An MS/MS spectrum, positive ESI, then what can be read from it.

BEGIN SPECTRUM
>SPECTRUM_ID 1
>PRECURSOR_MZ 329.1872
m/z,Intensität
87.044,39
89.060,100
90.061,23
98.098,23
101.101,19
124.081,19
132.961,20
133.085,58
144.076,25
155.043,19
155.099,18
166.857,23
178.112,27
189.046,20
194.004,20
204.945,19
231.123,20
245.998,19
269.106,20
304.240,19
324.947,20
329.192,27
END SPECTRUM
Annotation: Small ions: 133.085 C6H13O3+, 89.060 C4H9O2+, 87.044 C4H7O2+. Commonly read as 133.085 (polyethylene glycol unit), 89.060 (polyethylene glycol unit), though other structures fit. Formula: undetermined. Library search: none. tR 1.4 min.

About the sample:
Organism: Homo sapiens
MS platform: maXis
Sample: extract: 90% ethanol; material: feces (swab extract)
Project: AMG 500 09202016
Tags: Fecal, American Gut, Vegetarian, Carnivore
